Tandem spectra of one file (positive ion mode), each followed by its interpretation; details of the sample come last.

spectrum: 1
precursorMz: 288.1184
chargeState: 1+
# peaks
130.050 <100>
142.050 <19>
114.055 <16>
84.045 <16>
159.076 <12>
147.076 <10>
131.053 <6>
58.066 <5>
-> Likely formula C11H17N3O6 ([M+H]+, ion C11H18N3O6+). Likely class: Carboxylic acids and derivatives. (p = 0.77). RT = 0.3 min.
Possible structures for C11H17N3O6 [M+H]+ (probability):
NC(=O)CCC(NC(=O)C1CCC(C(=O)O)N1)C(=O)O (in silico) (6%)
NC(=O)CCC(NC(=O)C1CNC(C(=O)O)C1)C(=O)O (in silico) (5%)
none of these (89%)

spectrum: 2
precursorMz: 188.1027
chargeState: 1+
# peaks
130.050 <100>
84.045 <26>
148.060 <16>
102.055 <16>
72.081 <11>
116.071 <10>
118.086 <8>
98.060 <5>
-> Fragments: 130.050 C5H8NO3+, 118.086 C5H12NO2+, 116.071 C5H10NO2+, 102.055 C4H8NO2+, 84.045 C4H6NO+, 72.081 C4H10N+. Likely formula C7H13N3O3 ([M+H]+, ion C7H14N3O3+). Likely class: Carboxylic acids and derivatives. (p = 0.84). RT = 0.3 min

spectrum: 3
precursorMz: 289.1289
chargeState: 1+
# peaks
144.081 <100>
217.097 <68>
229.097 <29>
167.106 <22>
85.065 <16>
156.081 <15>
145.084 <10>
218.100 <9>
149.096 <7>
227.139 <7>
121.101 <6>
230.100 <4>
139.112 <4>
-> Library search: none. Formula candidates: C14H17N4O3+ 0.65. The first would be C14H16N4O3 as [M+H]+. Small ions: 156.081 C11H10N+, 144.081 C10H10N+, 85.065 C5H9O+. RT = 1.4 min

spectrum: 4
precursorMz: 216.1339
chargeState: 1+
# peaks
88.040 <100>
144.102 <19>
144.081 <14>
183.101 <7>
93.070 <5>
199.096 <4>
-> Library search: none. Formula candidates: C9H18N3O3+ 0.50. Small ions: 144.102 C7H14NO2+, 88.040 C3H6NO2+. RT = 2.0 min

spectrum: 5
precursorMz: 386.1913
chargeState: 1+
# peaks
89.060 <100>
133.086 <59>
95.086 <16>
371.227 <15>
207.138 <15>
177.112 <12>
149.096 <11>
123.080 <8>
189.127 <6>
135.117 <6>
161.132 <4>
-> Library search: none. Formula candidates: C17H28N3O7+ 0.49. Small ions: 133.086 C6H13O3+, 95.086 C7H11+, 89.060 C4H9O2+. RT = 2.4 min

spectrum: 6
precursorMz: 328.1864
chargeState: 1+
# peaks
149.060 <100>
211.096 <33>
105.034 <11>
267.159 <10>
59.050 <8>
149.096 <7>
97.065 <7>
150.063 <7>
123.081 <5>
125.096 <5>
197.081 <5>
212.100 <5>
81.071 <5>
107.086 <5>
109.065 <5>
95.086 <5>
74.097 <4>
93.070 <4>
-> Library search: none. No confident formula. Small ions: 149.096 C10H13O+, 123.081 C8H11O+, 97.065 C6H9O+. RT = 3.1 min

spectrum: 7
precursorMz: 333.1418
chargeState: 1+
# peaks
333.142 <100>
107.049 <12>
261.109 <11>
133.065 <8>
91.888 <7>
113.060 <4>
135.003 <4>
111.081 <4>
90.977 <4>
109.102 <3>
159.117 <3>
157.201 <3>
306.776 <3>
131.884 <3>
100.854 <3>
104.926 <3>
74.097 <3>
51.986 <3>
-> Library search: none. No confident formula. Small ions: 133.065 C9H9O+, 113.060 C6H9O2+, 107.049 C7H7O+. RT = 3.5 min

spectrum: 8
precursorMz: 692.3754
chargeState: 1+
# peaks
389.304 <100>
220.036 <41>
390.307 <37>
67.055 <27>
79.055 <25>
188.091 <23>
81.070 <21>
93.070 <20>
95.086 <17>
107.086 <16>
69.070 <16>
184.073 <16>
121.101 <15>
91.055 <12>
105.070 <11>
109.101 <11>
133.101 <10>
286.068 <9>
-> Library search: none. No confident formula. Small ions: 93.070 C7H9+, 81.070 C6H9+, 79.055 C6H7+. RT = 5.2 min

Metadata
Organism: Homo sapiens
Instrument: Q Exactive
Study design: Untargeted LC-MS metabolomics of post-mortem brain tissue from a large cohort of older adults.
Material: brain tissue
Title: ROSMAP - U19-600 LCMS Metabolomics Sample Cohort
Tags: brain
MassIVE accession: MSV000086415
